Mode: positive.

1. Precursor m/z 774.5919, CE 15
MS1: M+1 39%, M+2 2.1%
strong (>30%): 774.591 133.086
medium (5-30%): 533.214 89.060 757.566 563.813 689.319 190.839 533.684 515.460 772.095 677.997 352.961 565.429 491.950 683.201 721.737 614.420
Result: Precursor loses NH3 to 757.566. By mass alone: 89.060 C4H9O2+. Possible markers: 89.060 (polyethylene glycol unit). Eluted at 21.7 min.

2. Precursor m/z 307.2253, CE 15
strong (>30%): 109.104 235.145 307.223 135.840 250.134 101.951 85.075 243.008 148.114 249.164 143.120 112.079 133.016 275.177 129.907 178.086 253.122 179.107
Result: By mass alone: 85.075 C4H9N2+. The spectrum may be mixed. Eluted at 22.2 min.

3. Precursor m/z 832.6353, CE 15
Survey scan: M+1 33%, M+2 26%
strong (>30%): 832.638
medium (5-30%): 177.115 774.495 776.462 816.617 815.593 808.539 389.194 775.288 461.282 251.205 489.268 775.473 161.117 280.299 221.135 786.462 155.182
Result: Unassigned. Eluted at 22.1 min.

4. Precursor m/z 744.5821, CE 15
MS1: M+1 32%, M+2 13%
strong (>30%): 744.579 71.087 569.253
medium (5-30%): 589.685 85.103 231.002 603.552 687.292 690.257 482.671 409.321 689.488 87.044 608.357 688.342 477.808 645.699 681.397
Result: By mass alone: 87.044 C4H7O2+. Eluted at 22.2 min.

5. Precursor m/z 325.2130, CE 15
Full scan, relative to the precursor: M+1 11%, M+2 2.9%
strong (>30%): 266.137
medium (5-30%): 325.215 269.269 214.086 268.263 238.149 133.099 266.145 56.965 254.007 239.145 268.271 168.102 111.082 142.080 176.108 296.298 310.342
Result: Precursor loses C3H9N to 266.137. By mass alone: 111.082 C7H11O+. Eluted at 22.1 min.

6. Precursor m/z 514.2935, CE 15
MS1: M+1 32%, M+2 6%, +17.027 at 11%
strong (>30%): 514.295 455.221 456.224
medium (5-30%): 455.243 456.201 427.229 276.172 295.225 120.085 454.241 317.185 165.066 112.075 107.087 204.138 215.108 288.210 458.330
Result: Precursor loses C3H9N to 455.221. Candidate ion formulas, none certain: C26H45NO7P+ (81% of fragment height). Eluted at 21.6 min.

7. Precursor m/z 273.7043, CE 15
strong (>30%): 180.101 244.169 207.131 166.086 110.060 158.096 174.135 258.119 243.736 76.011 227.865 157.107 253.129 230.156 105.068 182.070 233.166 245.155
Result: Unknown. The spectrum may be mixed. Eluted at 22.2 min.

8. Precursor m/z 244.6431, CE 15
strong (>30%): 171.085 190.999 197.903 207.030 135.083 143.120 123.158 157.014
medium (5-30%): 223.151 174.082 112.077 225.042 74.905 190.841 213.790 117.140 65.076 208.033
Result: No confident match or formula. Eluted at 21.7 min.

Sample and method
Instrument: Waters SYNAPT G2-S
